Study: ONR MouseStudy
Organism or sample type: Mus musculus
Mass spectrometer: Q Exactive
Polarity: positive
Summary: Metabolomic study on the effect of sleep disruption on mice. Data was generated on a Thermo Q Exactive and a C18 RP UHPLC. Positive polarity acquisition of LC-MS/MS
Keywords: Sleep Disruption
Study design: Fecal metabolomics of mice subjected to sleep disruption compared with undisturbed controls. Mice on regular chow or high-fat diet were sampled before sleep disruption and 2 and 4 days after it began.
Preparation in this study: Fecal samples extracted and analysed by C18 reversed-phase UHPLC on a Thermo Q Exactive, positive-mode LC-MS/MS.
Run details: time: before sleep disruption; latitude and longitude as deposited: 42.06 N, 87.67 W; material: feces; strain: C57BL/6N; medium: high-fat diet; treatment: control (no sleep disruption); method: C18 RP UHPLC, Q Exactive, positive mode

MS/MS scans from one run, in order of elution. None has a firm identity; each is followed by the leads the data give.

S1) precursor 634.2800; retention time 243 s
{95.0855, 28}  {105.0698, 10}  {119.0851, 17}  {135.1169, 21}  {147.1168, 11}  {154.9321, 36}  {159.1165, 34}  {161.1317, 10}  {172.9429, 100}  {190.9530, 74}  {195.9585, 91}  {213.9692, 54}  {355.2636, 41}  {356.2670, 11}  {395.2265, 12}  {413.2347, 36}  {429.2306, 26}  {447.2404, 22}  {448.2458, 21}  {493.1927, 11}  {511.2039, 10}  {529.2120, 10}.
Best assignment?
Fragments with one fitting formula: 161.1317 C12H17+, 159.1165 C12H15+, 147.1168 C11H15+, 135.1169 C10H15+, 119.0851 C9H11+, 105.0698 C8H9+, 95.0855 C7H11+.

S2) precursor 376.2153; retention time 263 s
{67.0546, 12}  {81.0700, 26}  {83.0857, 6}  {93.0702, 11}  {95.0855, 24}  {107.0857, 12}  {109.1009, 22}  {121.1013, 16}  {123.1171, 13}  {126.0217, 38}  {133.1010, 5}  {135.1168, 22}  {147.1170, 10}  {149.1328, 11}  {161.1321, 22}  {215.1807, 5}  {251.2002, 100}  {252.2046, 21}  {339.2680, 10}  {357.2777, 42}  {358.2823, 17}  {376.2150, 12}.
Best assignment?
Fragments with one fitting formula: 161.1321 C12H17+, 149.1328 C11H17+, 147.1170 C11H15+, 135.1168 C10H15+, 133.1010 C10H13+, 123.1171 C9H15+, 121.1013 C9H13+, 109.1009 C8H13+, 107.0857 C8H11+, 95.0855 C7H11+, 93.0702 C7H9+, 83.0857 C6H11+, 81.0700 C6H9+, 67.0546 C5H7+.

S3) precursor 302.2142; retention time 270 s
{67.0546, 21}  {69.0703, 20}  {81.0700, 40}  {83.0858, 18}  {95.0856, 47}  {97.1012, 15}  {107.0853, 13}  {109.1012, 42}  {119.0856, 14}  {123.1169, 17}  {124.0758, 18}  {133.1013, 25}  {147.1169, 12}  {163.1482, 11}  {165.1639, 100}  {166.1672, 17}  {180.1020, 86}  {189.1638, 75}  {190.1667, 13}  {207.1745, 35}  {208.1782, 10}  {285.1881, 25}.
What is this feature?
Tentative composition C16H32NO2S+. This scan alone may not settle the call.
Peak formulas, by exact mass: m/z 285.1881 C16H29O2S+; m/z 207.1745 C14H23O+; m/z 189.1638 C14H21+; m/z 165.1639 C12H21+; m/z 163.1482 C12H19+; m/z 147.1169 C11H15+; m/z 133.1013 C10H13+; m/z 124.0758 C7H10NO+; m/z 123.1169 C9H15+; m/z 119.0856 C9H11+; m/z 109.1012 C8H13+; m/z 107.0853 C8H11+; m/z 97.1012 C7H13+; m/z 95.0856 C7H11+; m/z 83.0858 C6H11+; m/z 81.0700 C6H9+; m/z 69.0703 C5H9+; m/z 67.0546 C5H7+

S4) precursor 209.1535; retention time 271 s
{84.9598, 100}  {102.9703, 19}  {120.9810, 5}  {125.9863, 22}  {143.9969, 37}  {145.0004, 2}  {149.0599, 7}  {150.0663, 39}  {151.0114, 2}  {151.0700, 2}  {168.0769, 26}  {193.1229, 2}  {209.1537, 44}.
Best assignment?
Tentative composition C13H21O2+. This spectrum alone may not be enough to confirm it. Some main peaks are unassigned, so the spectrum may be mixed.

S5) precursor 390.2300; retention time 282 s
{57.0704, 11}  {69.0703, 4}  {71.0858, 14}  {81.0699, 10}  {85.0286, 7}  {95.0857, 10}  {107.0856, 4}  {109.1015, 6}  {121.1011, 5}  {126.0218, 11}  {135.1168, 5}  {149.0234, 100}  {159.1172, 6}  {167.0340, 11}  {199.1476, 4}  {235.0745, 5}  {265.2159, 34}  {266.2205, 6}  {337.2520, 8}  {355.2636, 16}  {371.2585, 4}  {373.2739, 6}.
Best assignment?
Formula candidates: C19H36NO5S+ 0.39. Fragments with one fitting formula: 159.1172 C12H15+, 135.1168 C10H15+, 109.1015 C8H13+, 95.0857 C7H11+, 85.0286 C4H5O2+, 81.0699 C6H9+, 71.0858 C5H11+, 57.0704 C4H9+.

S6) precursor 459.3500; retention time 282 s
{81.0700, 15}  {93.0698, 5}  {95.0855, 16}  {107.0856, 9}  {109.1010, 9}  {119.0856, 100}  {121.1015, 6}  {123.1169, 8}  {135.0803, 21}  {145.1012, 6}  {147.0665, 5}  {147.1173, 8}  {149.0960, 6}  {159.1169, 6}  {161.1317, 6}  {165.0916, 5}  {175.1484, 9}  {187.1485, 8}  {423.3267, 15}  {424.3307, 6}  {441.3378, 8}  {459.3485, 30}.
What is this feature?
Ion C29H47O4+, likely [M+H]+ of C29H46O4; structure open.
Peak formulas, by exact mass: m/z 459.3485 C29H47O4+ (precursor); m/z 441.3378 C29H45O3+; m/z 423.3267 C29H43O2+; m/z 187.1485 C14H19+; m/z 175.1484 C13H19+; m/z 165.0916 C10H13O2+; m/z 161.1317 C12H17+; m/z 159.1169 C12H15+; m/z 149.0960 C10H13O+; m/z 147.1173 C11H15+; m/z 145.1012 C11H13+; m/z 135.0803 C9H11O+; m/z 123.1169 C9H15+; m/z 121.1015 C9H13+; m/z 119.0856 C9H11+; m/z 109.1010 C8H13+; m/z 107.0856 C8H11+; m/z 95.0855 C7H11+; m/z 93.0698 C7H9+; m/z 81.0700 C6H9+

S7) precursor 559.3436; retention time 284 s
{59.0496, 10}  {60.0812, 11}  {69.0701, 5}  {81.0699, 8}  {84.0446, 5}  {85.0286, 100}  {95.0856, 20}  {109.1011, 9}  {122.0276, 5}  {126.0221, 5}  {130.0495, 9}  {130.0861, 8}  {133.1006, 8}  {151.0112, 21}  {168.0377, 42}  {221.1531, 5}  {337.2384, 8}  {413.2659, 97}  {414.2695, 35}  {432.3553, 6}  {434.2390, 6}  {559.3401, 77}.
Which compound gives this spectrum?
Fragments with one fitting formula: 133.1006 C10H13+, 130.0495 C5H8NO3+, 109.1011 C8H13+, 95.0856 C7H11+, 85.0286 C4H5O2+, 81.0699 C6H9+, 69.0701 C5H9+, 60.0812 C3H10N+, 59.0496 C3H7O+. Commonly read as 85.0286 (the acylcarnitine marker), though other structures fit.

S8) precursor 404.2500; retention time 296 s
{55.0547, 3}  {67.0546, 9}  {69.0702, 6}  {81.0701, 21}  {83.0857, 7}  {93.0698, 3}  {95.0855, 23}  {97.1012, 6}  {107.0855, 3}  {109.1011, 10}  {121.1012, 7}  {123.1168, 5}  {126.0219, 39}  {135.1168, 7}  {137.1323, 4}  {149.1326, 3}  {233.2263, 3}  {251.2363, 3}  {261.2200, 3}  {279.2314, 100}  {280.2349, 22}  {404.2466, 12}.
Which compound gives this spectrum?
Fragments with one fitting formula: 135.1168 C10H15+, 123.1168 C9H15+, 121.1012 C9H13+, 109.1011 C8H13+, 97.1012 C7H13+, 95.0855 C7H11+, 83.0857 C6H11+, 81.0701 C6H9+, 69.0702 C5H9+, 67.0546 C5H7+.

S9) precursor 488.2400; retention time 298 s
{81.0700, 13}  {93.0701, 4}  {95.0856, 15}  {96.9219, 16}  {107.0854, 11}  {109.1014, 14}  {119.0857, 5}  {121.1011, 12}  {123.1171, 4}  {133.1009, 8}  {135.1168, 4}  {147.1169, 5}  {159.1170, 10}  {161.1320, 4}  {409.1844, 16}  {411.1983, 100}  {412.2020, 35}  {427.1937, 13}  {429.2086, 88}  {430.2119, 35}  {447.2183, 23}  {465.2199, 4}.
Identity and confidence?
Fragments with one fitting formula: 159.1170 C12H15+, 147.1169 C11H15+, 133.1009 C10H13+, 121.1011 C9H13+, 119.0857 C9H11+, 109.1014 C8H13+, 107.0854 C8H11+, 95.0856 C7H11+, 81.0700 C6H9+.

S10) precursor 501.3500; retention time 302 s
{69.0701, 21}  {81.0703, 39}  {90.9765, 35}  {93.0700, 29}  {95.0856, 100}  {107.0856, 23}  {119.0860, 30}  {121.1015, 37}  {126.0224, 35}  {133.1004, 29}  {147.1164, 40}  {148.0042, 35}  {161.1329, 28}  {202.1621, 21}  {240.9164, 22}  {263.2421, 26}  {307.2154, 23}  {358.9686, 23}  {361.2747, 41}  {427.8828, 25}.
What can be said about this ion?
Fragments with one fitting formula: 161.1329 C12H17+, 147.1164 C11H15+, 133.1004 C10H13+, 121.1015 C9H13+, 119.0860 C9H11+, 107.0856 C8H11+, 95.0856 C7H11+, 93.0700 C7H9+, 81.0703 C6H9+, 69.0701 C5H9+.

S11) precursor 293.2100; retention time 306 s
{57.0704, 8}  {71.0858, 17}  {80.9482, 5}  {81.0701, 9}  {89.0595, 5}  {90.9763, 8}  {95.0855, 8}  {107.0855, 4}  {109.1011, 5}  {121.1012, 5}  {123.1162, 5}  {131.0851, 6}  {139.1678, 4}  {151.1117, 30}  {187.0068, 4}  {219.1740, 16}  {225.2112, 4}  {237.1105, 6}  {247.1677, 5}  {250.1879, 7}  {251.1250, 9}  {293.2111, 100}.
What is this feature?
Tentative composition C18H29O3+. This scan alone may not settle the call.
Peak formulas, by exact mass: m/z 293.2111 C18H29O3+ (precursor); m/z 219.1740 C15H23O+; m/z 151.1117 C10H15O+; m/z 131.0851 C10H11+; m/z 123.1162 C9H15+; m/z 121.1012 C9H13+; m/z 109.1011 C8H13+; m/z 107.0855 C8H11+; m/z 95.0855 C7H11+; m/z 81.0701 C6H9+; m/z 71.0858 C5H11+; m/z 57.0704 C4H9+

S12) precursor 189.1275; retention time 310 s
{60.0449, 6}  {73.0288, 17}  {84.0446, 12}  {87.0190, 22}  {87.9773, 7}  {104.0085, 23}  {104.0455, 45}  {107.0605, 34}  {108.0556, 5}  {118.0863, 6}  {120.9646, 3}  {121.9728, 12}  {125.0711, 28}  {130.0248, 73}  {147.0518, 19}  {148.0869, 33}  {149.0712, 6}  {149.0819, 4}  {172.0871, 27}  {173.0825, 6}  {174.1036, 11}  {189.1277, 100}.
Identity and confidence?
Tentative composition C13H17O+. This spectrum alone may not be enough to confirm it. Some main peaks are unassigned, so the spectrum may be mixed.

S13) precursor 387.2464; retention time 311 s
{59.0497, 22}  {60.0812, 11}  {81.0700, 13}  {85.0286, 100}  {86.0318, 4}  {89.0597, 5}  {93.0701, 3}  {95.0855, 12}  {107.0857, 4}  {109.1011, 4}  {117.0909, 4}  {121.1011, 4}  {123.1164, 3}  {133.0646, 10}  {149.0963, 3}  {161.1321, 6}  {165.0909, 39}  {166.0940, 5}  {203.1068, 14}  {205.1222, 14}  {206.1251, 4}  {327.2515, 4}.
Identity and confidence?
Formula candidates: C19H35N2O6+ 0.08. Fragments with one fitting formula: 161.1321 C12H17+, 95.0855 C7H11+, 85.0286 C4H5O2+, 81.0700 C6H9+, 60.0812 C3H10N+, 59.0497 C3H7O+. Commonly read as 85.0286 (the acylcarnitine marker), though other structures fit.

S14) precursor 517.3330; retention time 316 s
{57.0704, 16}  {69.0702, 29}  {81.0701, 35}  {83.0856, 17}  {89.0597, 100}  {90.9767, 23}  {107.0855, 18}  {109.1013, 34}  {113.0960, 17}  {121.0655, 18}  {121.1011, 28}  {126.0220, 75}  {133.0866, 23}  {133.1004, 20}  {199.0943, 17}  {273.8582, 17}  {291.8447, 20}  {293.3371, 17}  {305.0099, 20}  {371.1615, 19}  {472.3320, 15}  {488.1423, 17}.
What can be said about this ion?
Fragments with one fitting formula: 133.1004 C10H13+, 133.0866 C6H13O3+, 121.1011 C9H13+, 121.0655 C8H9O+, 109.1013 C8H13+, 107.0855 C8H11+, 89.0597 C4H9O2+, 83.0856 C6H11+, 81.0701 C6H9+, 69.0702 C5H9+, 57.0704 C4H9+. Commonly read as 133.0866 (polyethylene glycol unit), 89.0597 (polyethylene glycol unit), though other structures fit.

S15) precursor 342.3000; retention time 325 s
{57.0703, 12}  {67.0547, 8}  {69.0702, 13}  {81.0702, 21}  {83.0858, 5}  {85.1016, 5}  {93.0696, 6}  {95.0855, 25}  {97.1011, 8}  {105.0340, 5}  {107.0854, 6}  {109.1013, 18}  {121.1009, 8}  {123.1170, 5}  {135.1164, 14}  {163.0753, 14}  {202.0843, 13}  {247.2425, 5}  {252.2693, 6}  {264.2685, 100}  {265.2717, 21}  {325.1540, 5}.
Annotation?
Probably Cer 20:1;O2, C20H39NO3, as [M+H]+.
Peak formulas, by exact mass: m/z 264.2685 C18H34N+; m/z 252.2693 C17H34N+; m/z 247.2425 C18H31+; m/z 135.1164 C10H15+; m/z 123.1170 C9H15+; m/z 121.1009 C9H13+; m/z 109.1013 C8H13+; m/z 107.0854 C8H11+; m/z 105.0340 C7H5O+; m/z 97.1011 C7H13+; m/z 95.0855 C7H11+; m/z 93.0696 C7H9+; m/z 85.1016 C6H13+; m/z 83.0858 C6H11+; m/z 81.0702 C6H9+; m/z 69.0702 C5H9+; m/z 67.0547 C5H7+; m/z 57.0703 C4H9+

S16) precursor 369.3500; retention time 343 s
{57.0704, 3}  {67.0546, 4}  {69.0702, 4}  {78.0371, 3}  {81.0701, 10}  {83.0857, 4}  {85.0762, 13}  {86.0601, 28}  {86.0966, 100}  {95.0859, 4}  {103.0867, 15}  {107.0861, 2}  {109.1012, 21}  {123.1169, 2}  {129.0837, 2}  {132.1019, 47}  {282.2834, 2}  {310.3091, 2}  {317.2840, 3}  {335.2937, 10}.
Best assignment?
Fragments with one fitting formula: 109.1012 C8H13+, 103.0867 C4H11N2O+, 86.0966 C5H12N+, 86.0601 C4H8NO+, 85.0762 C4H9N2+, 81.0701 C6H9+. Commonly read as 86.0966 (leucine or isoleucine immonium), though other structures fit.

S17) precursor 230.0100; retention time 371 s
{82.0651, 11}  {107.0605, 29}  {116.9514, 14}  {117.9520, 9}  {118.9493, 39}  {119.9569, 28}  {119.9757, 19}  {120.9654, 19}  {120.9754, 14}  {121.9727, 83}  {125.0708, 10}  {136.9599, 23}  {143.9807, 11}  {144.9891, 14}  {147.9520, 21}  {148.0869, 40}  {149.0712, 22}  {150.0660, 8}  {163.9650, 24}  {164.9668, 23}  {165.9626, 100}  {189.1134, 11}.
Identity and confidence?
Reads as inorganic or metal-containing ion.

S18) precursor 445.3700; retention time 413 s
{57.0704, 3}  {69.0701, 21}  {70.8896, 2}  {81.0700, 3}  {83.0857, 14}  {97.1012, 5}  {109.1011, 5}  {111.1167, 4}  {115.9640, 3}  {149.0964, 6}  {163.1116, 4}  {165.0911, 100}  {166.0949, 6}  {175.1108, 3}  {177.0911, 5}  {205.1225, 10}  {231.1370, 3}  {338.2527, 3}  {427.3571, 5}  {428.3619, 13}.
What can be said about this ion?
Ion C29H49O3+, likely [M+H]+ of C29H48O3; structure open. Class: Prenol lipids.
Peak formulas, by exact mass: m/z 427.3571 C29H47O2+; m/z 205.1225 C13H17O2+; m/z 177.0911 C11H13O2+; m/z 165.0911 C10H13O2+; m/z 163.1116 C11H15O+; m/z 149.0964 C10H13O+; m/z 109.1011 C8H13+; m/z 97.1012 C7H13+; m/z 83.0857 C6H11+; m/z 69.0701 C5H9+
Chance of each structure for C29H48O3 [M+H]+: 17% Cc1c(C)c2c(c(C)c1O)CC(=O)C(C)(CCCC(C)CCCC(C)CCCC(C)C)O2; 6% Cc1c(C)c2c(c(C)c1O)CCC(C)(CCCC(C)CCCC(C)CCCC1(C)CO1)O2 (in silico); 77% none of these
